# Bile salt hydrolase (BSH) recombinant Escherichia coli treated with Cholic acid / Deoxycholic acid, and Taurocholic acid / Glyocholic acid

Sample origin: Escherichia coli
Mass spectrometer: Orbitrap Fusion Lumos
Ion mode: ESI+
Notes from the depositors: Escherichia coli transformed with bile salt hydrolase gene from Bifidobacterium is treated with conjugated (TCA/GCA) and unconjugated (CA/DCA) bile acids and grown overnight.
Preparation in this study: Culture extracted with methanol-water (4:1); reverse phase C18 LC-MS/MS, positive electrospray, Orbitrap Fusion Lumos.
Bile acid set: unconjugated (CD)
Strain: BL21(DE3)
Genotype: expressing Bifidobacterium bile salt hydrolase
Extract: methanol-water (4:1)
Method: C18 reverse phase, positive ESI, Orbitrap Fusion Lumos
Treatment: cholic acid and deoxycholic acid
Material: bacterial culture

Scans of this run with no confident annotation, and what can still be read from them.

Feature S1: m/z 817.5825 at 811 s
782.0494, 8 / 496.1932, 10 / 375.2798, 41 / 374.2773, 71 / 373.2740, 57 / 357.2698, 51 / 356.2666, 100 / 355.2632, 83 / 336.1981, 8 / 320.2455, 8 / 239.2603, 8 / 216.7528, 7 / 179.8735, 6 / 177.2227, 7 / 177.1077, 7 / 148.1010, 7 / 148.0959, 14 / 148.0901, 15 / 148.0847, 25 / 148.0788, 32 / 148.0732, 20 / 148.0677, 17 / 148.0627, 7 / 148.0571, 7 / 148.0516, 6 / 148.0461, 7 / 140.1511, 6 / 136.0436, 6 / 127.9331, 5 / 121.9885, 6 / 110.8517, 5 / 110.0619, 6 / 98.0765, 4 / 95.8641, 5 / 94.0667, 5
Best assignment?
Best ion formula, uncertain: C48H81O10+. This scan alone may not settle the call. Some main peaks are unassigned, so the spectrum may be mixed.

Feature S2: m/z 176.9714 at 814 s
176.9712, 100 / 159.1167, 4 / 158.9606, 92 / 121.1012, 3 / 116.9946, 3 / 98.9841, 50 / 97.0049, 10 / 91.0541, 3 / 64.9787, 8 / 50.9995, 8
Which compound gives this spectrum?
Tentatively Medronic acid, O=P(O)(O)CP(=O)(O)O (CH6O6P2, [M+H]+).
Structure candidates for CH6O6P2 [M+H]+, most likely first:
0.64 Medronic acid, O=P(O)(O)CP(=O)(O)O
0.36 other
Annotated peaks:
97.0049: CH6O3P+
158.9606: CH5O5P2+
176.9712: CH7O6P2+ (precursor)

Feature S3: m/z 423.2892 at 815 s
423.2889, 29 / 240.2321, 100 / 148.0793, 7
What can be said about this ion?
[M+H]+ of C20H42N2O5S; probably CCCCCCCCCCCC(=O)NCCC[N+](C)(C)CC(O)CS(=O)(=O)[O-] or a near isomer.
Structure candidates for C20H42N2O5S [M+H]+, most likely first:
0.78 CCCCCCCCCCCC(=O)NCCC[N+](C)(C)CC(O)CS(=O)(=O)[O-]
0.22 other
Annotated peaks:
240.2321: C15H30NO+
423.2889: C20H43N2O5S+ (precursor)

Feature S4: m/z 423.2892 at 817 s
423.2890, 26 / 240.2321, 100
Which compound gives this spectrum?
[M+H]+ of C20H42N2O5S; probably CCCCCCCCCCCC(=O)NCCC[N+](C)(C)CC(O)CS(=O)(=O)[O-] or a near isomer.
Structure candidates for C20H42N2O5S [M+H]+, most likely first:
0.76 CCCCCCCCCCCC(=O)NCCC[N+](C)(C)CC(O)CS(=O)(=O)[O-]
0.24 other
Annotated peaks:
240.2321: C15H30NO+
423.2890: C20H43N2O5S+ (precursor)

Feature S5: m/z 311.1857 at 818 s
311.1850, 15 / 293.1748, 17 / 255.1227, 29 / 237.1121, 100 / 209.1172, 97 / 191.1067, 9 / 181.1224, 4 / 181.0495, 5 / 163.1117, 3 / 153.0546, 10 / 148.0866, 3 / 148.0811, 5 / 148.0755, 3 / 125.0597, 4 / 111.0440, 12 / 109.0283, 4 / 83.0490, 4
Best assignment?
Best ion formula, uncertain: C17H27O5+.
Annotated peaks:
111.0440: C6H7O2+
153.0546: C8H9O3+
181.0495: C9H9O4+
191.1067: C12H15O2+
209.1172: C12H17O3+
237.1121: C13H17O4+
255.1227: C13H19O5+
293.1748: C17H25O4+
311.1850: C17H27O5+ (precursor)

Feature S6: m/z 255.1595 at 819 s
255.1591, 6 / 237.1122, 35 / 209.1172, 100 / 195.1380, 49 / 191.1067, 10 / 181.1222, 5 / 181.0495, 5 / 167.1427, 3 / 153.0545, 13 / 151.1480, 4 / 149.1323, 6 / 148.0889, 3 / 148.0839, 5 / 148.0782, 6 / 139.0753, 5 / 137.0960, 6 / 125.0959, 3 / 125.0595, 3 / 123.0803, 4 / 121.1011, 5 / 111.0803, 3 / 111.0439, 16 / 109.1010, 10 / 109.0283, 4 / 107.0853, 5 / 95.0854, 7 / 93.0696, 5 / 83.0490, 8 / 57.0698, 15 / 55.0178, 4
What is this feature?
Ion C14H23O4+, likely [M+H]+ of C14H22O4; structure open.
Annotated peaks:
57.0698: C4H9+
83.0490: C5H7O+
93.0696: C7H9+
95.0854: C7H11+
107.0853: C8H11+
109.0283: C6H5O2+
109.1010: C8H13+
111.0439: C6H7O2+
121.1011: C9H13+
123.0803: C8H11O+
137.0960: C9H13O+
139.0753: C8H11O2+
149.1323: C11H17+
151.1480: C11H19+
153.0545: C8H9O3+
181.1222: C11H17O2+
191.1067: C12H15O2+
195.1380: C12H19O2+
209.1172: C12H17O3+
255.1591: C14H23O4+ (precursor)

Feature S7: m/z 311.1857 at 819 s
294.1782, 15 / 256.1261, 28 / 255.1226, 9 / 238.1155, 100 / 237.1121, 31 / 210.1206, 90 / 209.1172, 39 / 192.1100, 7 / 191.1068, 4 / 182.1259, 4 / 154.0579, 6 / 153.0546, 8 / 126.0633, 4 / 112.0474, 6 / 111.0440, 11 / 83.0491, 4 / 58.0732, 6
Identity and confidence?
Best ion formula, uncertain: C17H27O5+. This scan alone may not settle the call. Some main peaks are unassigned, so the spectrum may be mixed.

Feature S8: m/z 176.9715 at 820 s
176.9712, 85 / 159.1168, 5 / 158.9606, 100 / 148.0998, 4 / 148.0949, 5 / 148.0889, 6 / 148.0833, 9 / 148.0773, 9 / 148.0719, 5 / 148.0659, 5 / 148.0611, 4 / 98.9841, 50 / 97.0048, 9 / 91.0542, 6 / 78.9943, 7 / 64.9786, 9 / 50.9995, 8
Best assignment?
Tentatively Medronic acid, O=P(O)(O)CP(=O)(O)O (CH6O6P2, [M+H]+). This spectrum alone may not be enough to confirm it.
Structure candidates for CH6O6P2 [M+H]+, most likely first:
0.55 Medronic acid, O=P(O)(O)CP(=O)(O)O
0.45 other
Annotated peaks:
97.0048: CH6O3P+
158.9606: CH5O5P2+
176.9712: CH7O6P2+ (precursor)

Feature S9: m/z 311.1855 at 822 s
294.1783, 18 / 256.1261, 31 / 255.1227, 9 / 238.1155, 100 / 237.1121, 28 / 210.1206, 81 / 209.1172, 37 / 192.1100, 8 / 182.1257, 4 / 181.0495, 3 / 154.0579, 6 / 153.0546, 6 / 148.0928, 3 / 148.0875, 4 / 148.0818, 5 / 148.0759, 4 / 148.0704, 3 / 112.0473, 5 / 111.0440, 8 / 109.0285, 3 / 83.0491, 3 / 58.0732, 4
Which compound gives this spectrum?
Best ion formula, uncertain: C17H27O5+. This scan alone may not settle the call. Some main peaks are unassigned, so the spectrum may be mixed.

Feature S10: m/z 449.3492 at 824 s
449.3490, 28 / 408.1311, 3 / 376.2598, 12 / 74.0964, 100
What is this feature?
Candidate ion formulas, none certain: C25H45N4O3+ (score 0.51, explains 65%). Top candidate: [M+H]+ of C25H44N4O3. Assuming C25H45N4O3+: fragments: 376.2598 C21H34N3O3+, 74.0964 C4H12N+.

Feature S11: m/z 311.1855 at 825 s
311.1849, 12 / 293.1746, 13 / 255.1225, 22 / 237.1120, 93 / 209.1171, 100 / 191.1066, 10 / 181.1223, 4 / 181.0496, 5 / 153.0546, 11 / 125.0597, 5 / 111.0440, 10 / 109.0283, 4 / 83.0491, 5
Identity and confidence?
Ion C17H27O5+, likely [M+H]+ of C17H26O5; structure open.
Annotated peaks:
83.0491: C5H7O+
109.0283: C6H5O2+
111.0440: C6H7O2+
125.0597: C7H9O2+
153.0546: C8H9O3+
181.0496: C9H9O4+
181.1223: C11H17O2+
191.1066: C12H15O2+
209.1171: C12H17O3+
237.1120: C13H17O4+
255.1225: C13H19O5+
293.1746: C17H25O4+
311.1849: C17H27O5+ (precursor)

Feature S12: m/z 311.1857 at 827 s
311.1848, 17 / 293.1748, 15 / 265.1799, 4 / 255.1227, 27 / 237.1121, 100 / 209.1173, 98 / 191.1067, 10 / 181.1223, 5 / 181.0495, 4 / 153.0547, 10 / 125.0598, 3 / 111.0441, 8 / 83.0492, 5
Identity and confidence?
Ion C17H27O5+, likely [M+H]+ of C17H26O5; structure open.
Annotated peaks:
83.0492: C5H7O+
111.0441: C6H7O2+
153.0547: C8H9O3+
181.0495: C9H9O4+
181.1223: C11H17O2+
191.1067: C12H15O2+
209.1173: C12H17O3+
237.1121: C13H17O4+
255.1227: C13H19O5+
265.1799: C16H25O3+
293.1748: C17H25O4+
311.1848: C17H27O5+ (precursor)

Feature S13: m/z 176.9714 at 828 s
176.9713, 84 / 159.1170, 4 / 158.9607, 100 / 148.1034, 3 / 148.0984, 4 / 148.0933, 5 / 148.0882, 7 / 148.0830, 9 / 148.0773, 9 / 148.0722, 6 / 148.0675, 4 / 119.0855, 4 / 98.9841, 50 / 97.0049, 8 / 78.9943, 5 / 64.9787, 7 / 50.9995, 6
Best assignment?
Tentatively Medronic acid, O=P(O)(O)CP(=O)(O)O (CH6O6P2, [M+H]+).
Structure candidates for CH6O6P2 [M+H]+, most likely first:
0.61 Medronic acid, O=P(O)(O)CP(=O)(O)O
0.39 other
Annotated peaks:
97.0049: CH6O3P+
158.9607: CH5O5P2+
176.9713: CH7O6P2+ (precursor)

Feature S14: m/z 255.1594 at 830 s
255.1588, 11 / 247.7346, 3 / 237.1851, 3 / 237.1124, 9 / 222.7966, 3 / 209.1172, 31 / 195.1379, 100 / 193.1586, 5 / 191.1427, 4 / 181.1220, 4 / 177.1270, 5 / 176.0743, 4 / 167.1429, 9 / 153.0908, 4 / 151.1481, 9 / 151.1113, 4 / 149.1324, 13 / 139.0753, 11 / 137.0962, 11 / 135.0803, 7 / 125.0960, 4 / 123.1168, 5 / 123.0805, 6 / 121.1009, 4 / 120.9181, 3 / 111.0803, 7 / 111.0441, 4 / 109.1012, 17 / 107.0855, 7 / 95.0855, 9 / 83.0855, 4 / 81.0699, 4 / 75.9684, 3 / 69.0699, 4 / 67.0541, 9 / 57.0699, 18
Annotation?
Ion C14H23O4+, likely [M+H]+ of C14H22O4; structure open.
Annotated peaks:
57.0699: C4H9+
67.0541: C5H7+
81.0699: C6H9+
95.0855: C7H11+
107.0855: C8H11+
109.1012: C8H13+
111.0441: C6H7O2+
111.0803: C7H11O+
123.0805: C8H11O+
123.1168: C9H15+
125.0960: C8H13O+
135.0803: C9H11O+
137.0962: C9H13O+
139.0753: C8H11O2+
149.1324: C11H17+
151.1481: C11H19+
167.1429: C11H19O+
177.1270: C12H17O+
191.1427: C13H19O+
193.1586: C13H21O+
195.1379: C12H19O2+
209.1172: C12H17O3+
255.1588: C14H23O4+ (precursor)

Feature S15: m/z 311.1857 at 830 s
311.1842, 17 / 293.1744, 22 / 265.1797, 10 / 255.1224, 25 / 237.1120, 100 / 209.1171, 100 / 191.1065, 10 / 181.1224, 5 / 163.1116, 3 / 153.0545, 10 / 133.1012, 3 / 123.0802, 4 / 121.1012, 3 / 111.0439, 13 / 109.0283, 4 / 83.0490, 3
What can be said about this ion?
Ion C17H27O5+, likely [M+H]+ of C17H26O5; structure open.
Annotated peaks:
111.0439: C6H7O2+
153.0545: C8H9O3+
181.1224: C11H17O2+
191.1065: C12H15O2+
209.1171: C12H17O3+
237.1120: C13H17O4+
255.1224: C13H19O5+
265.1797: C16H25O3+
293.1744: C17H25O4+
311.1842: C17H27O5+ (precursor)

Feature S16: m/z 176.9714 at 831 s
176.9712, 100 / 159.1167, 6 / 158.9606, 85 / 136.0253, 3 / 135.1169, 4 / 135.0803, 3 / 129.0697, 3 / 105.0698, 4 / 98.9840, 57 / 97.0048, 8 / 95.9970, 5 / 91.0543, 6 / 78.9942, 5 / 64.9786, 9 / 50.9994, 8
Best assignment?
Tentatively Medronic acid, O=P(O)(O)CP(=O)(O)O (CH6O6P2, [M+H]+).
Structure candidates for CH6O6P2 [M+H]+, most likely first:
0.64 Medronic acid, O=P(O)(O)CP(=O)(O)O
0.36 other
Annotated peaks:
97.0048: CH6O3P+
158.9606: CH5O5P2+
176.9712: CH7O6P2+ (precursor)
